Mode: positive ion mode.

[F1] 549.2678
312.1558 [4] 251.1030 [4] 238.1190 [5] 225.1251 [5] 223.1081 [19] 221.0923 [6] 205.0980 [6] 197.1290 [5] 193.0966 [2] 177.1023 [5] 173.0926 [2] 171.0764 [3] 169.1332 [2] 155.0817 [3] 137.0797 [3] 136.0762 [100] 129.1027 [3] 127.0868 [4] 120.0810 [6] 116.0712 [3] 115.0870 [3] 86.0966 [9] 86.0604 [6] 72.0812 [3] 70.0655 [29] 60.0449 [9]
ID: Ion formula probably C25H37N6O8+. The call may need more than this one scan. It comes off at 151 s.
Peaks: m/z 60.0449 C2H6NO+ | m/z 70.0655 C4H8N+ | m/z 86.0604 C4H8NO+ | m/z 86.0966 C5H12N+ | m/z 120.0810 C8H10N+ | m/z 127.0868 C6H11N2O+ | m/z 136.0762 C8H10NO+ | m/z 177.1023 C10H13N2O+ | m/z 197.1290 C10H17N2O2+ | m/z 205.0980 C11H13N2O2+ | m/z 221.0923 C11H13N2O3+ | m/z 223.1081 C11H15N2O3+ | m/z 238.1190 C11H16N3O3+ | m/z 312.1558 C14H22N3O5+

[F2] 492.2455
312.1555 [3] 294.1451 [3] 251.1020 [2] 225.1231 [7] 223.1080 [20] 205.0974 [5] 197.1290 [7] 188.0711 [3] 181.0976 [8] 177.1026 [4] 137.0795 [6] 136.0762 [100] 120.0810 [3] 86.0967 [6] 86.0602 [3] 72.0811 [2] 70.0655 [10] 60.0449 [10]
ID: Ion C23H34N5O7+, likely [M+H]+ of C23H33N5O7; structure open. It comes off at 151 s.
Peaks: m/z 60.0449 C2H6NO+ | m/z 70.0655 C4H8N+ | m/z 86.0967 C5H12N+ | m/z 136.0762 C8H10NO+ | m/z 177.1026 C10H13N2O+ | m/z 181.0976 C9H13N2O2+ | m/z 197.1290 C10H17N2O2+ | m/z 205.0974 C11H13N2O2+ | m/z 223.1080 C11H15N2O3+ | m/z 225.1231 C11H17N2O3+

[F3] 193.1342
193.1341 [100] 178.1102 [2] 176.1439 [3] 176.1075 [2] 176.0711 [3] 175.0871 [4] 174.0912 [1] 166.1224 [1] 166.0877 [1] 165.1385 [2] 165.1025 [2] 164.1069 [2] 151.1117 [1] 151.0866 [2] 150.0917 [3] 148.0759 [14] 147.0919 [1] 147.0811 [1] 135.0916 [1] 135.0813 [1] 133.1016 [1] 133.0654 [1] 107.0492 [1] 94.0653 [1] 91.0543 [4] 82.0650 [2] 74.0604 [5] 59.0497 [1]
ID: Ion formula probably C11H17N2O+. It comes off at 151 s.
Peaks: m/z 59.0497 C3H7O+ | m/z 74.0604 C3H8NO+ | m/z 82.0650 C5H8N+ | m/z 91.0543 C7H7+ | m/z 94.0653 C6H8N+ (C5H9NO lost) | m/z 107.0492 C7H7O+ (C4H10N2 lost) | m/z 133.0654 C9H9O+ (C2H8N2 lost) | m/z 133.1016 C10H13+ (CH4N2O lost) | m/z 135.0813 C9H11O+ (C2H6N2 lost) | m/z 135.0916 C8H11N2+ (C3H6O lost) | m/z 147.0811 C10H11O+ (CH6N2 lost) | m/z 147.0919 C9H11N2+ (C2H6O lost) | m/z 148.0759 C9H10NO+ (C2H7N lost) | m/z 150.0917 C9H12NO+ (C2H5N lost) | m/z 151.0866 C8H11N2O+ (C3H6 lost) | m/z 151.1117 C10H15O+ (CH2N2 lost) | m/z 164.1069 C10H14NO+ (CH3N lost) | m/z 165.1025 C9H13N2O+ (C2H4 lost) | m/z 165.1385 C10H17N2+ (CO lost) | m/z 166.1224 C10H16NO+ (HCN lost) | m/z 176.1075 C11H14NO+ (NH3 lost) | m/z 178.1102 C10H14N2O+• | m/z 193.1341 C11H17N2O+ precursor

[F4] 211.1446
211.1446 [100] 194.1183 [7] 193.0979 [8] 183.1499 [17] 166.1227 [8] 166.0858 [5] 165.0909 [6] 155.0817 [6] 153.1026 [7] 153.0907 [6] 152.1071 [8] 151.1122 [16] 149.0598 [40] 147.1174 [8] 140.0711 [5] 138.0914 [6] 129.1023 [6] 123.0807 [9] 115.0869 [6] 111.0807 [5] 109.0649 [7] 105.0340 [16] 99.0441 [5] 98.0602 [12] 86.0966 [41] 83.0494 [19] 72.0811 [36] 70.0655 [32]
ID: Ion formula probably C11H19N2O2+. It comes off at 152 s.
Peaks: m/z 70.0655 C4H8N+ | m/z 72.0811 C4H10N+ | m/z 83.0494 C5H7O+ | m/z 86.0966 C5H12N+ | m/z 98.0602 C5H8NO+ | m/z 99.0441 C5H7O2+ | m/z 105.0340 C7H5O+ | m/z 109.0649 C7H9O+ | m/z 111.0807 C7H11O+ | m/z 115.0869 C5H11N2O+ (C6H8O lost) | m/z 123.0807 C8H11O+ (C3H8N2O lost) | m/z 129.1023 C6H13N2O+ (C5H6O lost) | m/z 138.0914 C8H12NO+ (C3H7NO lost) | m/z 140.0711 C7H10NO2+ (C4H9N lost) | m/z 151.1122 C10H15O+ (CH4N2O lost) | m/z 152.1071 C9H14NO+ (C2H5NO lost) | m/z 153.0907 C9H13O2+ (C2H6N2 lost) | m/z 153.1026 C8H13N2O+ (C3H6O lost) | m/z 155.0817 C7H11N2O2+ (C4H8 lost) | m/z 165.0909 C10H13O2+ (CH6N2 lost) | m/z 166.0858 C9H12NO2+ (C2H7N lost) | m/z 166.1227 C10H16NO+ (CH3NO lost) | m/z 183.1499 C10H19N2O+ (CO lost) | m/z 194.1183 C11H16NO2+ (NH3 lost) | m/z 211.1446 C11H19N2O2+ precursor

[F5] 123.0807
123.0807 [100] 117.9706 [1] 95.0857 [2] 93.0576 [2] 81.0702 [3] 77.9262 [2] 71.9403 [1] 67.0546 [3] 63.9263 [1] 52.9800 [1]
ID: Ion formula probably C8H11O+. It comes off at 152 s.

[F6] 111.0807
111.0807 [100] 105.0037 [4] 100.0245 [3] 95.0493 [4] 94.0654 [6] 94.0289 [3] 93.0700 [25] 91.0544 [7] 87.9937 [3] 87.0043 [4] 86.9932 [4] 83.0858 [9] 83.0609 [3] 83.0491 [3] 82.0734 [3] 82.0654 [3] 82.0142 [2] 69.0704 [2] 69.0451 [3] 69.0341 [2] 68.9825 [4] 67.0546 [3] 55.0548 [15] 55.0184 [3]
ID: Ion C7H11O+, likely [M+H]+ of C7H10O; structure open. It comes off at 153 s.
Peaks: m/z 55.0184 C3H3O+ (C4H8 lost) | m/z 55.0548 C4H7+ (C3H4O lost) | m/z 67.0546 C5H7+ (C2H4O lost) | m/z 69.0341 C4H5O+ (C3H6 lost) | m/z 69.0704 C5H9+ (C2H2O lost) | m/z 83.0491 C5H7O+ (C2H4 lost) | m/z 83.0858 C6H11+ (CO lost) | m/z 93.0700 C7H9+ (H2O lost) | m/z 95.0493 C6H7O+ (CH4 lost) | m/z 111.0807 C7H11O+ precursor

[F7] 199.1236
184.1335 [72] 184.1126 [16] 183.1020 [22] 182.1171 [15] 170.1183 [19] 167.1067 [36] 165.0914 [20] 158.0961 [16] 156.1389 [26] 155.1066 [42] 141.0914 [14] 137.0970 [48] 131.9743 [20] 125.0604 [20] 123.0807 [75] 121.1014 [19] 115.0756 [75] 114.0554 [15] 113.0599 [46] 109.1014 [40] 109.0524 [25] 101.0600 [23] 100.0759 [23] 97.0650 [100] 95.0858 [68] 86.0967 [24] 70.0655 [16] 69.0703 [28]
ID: Fragments with one fitting formula: 121.1014 C9H13+, 109.1014 C8H13+, 95.0858 C7H11+, 69.0703 C5H9+. It comes off at 153 s.

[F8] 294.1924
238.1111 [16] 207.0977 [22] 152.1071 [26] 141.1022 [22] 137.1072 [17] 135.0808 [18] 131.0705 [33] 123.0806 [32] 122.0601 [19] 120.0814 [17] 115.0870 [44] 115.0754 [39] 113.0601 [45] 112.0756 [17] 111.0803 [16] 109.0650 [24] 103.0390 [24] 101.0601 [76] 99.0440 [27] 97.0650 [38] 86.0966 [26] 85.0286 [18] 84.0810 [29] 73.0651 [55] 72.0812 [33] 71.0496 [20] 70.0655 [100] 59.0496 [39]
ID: Ion formula probably C13H28NO6+. Another ion of the same compound would help confirm this. It comes off at 153 s.
Peaks: m/z 59.0496 C3H7O+ | m/z 70.0655 C4H8N+ | m/z 71.0496 C4H7O+ | m/z 72.0812 C4H10N+ | m/z 73.0651 C4H9O+ | m/z 84.0810 C5H10N+ | m/z 85.0286 C4H5O2+ | m/z 86.0966 C5H12N+ | m/z 97.0650 C6H9O+ | m/z 99.0440 C5H7O2+ | m/z 101.0601 C5H9O2+ | m/z 103.0390 C4H7O3+ | m/z 109.0650 C7H9O+ | m/z 111.0803 C7H11O+ | m/z 112.0756 C6H10NO+ | m/z 113.0601 C6H9O2+ | m/z 115.0754 C6H11O2+ | m/z 120.0814 C8H10N+ | m/z 122.0601 C7H8NO+ | m/z 123.0806 C8H11O+ | m/z 131.0705 C6H11O3+ | m/z 135.0808 C9H11O+ | m/z 152.1071 C9H14NO+

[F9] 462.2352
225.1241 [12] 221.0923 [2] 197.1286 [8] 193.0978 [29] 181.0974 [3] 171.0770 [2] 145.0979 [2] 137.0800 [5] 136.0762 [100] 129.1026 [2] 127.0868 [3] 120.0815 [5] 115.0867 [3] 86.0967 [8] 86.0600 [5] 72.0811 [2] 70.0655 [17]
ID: Ion formula probably C22H32N5O6+. The call may need more than this one scan. It comes off at 154 s.
Peaks: m/z 70.0655 C4H8N+ | m/z 86.0600 C4H8NO+ | m/z 86.0967 C5H12N+ | m/z 120.0815 C8H10N+ | m/z 136.0762 C8H10NO+ | m/z 193.0978 C10H13N2O2+ | m/z 197.1286 C10H17N2O2+ | m/z 225.1241 C11H17N2O3+

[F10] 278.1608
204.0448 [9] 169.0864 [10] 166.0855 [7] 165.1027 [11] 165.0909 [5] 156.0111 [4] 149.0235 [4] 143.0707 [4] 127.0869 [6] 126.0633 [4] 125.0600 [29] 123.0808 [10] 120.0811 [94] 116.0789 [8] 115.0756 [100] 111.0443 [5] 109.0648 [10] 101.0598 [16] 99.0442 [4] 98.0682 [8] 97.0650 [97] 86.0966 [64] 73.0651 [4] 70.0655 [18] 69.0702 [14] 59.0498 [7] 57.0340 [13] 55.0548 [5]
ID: Ion formula C12H24NO6+; adduct and structure open. A better scan would help confirm this. It comes off at 154 s.
Peaks: m/z 55.0548 C4H7+ | m/z 57.0340 C3H5O+ | m/z 59.0498 C3H7O+ | m/z 69.0702 C5H9+ | m/z 73.0651 C4H9O+ | m/z 97.0650 C6H9O+ | m/z 99.0442 C5H7O2+ | m/z 101.0598 C5H9O2+ | m/z 109.0648 C7H9O+ | m/z 111.0443 C6H7O2+ | m/z 115.0756 C6H11O2+ | m/z 123.0808 C8H11O+ | m/z 125.0600 C7H9O2+ | m/z 165.0909 C10H13O2+ | m/z 169.0864 C9H13O3+

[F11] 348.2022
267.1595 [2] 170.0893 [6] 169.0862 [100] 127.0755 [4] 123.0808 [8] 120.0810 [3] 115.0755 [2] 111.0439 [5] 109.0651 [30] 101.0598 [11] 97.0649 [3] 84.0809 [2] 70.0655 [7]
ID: Ion C16H30NO7+, likely [M+NH4]+ of C16H26O7; structure open. It comes off at 154 s.
Peaks: m/z 101.0598 C5H9O2+ | m/z 109.0651 C7H9O+ | m/z 111.0439 C6H7O2+ | m/z 123.0808 C8H11O+ | m/z 169.0862 C9H13O3+

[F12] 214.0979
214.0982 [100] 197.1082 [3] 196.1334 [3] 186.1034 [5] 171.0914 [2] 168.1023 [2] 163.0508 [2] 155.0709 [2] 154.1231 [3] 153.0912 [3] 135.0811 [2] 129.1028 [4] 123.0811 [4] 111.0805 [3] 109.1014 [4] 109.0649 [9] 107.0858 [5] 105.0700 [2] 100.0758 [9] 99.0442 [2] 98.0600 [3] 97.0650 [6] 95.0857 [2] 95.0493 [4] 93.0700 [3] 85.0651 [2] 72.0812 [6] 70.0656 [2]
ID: Ion formula probably C12H12N3O+. Another ion of the same compound would help confirm this. It comes off at 156 s.

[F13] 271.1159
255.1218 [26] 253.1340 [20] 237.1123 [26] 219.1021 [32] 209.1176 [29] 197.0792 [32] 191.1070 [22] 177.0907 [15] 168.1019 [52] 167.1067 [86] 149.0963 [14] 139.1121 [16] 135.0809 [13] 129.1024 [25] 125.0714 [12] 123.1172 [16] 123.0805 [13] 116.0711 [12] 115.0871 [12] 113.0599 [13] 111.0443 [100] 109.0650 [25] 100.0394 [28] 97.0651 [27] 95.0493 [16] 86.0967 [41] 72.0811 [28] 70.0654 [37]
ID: Fragments with one fitting formula: 149.0963 C10H13O+, 139.1121 C9H15O+, 135.0809 C9H11O+, 129.1024 C6H13N2O+, 125.0714 C6H9N2O+, 123.0805 C8H11O+, 116.0711 C5H10NO2+, 115.0871 C5H11N2O+, 113.0599 C6H9O2+, 109.0650 C7H9O+, 100.0394 C4H6NO2+, 97.0651 C6H9O+, 95.0493 C6H7O+, 86.0967 C5H12N+, 72.0811 C4H10N+, 70.0654 C4H8N+. It comes off at 156 s.

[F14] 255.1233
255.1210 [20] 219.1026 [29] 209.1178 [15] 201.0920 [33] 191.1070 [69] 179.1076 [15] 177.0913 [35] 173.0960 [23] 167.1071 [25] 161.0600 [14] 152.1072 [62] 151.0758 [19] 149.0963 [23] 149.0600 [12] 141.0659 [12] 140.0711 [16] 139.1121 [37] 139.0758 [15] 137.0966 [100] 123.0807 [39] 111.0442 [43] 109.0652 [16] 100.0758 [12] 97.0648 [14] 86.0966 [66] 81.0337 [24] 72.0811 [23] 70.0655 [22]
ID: Losses from the precursor: 2 H2O to 219.1026, 3 H2O to 201.0920, CH2O2 + H2O to 191.1070, C5H8O4 to 123.0807. Fragments with one fitting formula: 152.1072 C9H14NO+, 151.0758 C9H11O2+, 149.0963 C10H13O+, 139.1121 C9H15O+, 139.0758 C8H11O2+, 137.0966 C9H13O+, 123.0807 C8H11O+, 111.0442 C6H7O2+, 109.0652 C7H9O+, 100.0758 C5H10NO+, 97.0648 C6H9O+, 86.0966 C5H12N+, 81.0337 C5H5O+, 72.0811 C4H10N+, 70.0655 C4H8N+. It comes off at 157 s.

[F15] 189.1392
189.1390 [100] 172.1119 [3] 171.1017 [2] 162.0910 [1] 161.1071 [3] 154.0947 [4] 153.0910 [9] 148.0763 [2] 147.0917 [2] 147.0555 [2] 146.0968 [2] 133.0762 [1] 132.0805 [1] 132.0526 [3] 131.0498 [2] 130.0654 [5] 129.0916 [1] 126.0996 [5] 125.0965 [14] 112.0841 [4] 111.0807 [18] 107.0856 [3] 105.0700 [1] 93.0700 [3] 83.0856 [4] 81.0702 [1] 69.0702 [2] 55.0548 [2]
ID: Ion formula probably C12H17N2+. A better scan would help confirm this. It comes off at 158 s.

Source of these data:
Source: Homo sapiens
Mass spectrometer: Q Exactive
This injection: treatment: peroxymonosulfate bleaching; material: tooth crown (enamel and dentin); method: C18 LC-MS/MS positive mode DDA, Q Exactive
Title: phase 3 300 human teeth samples
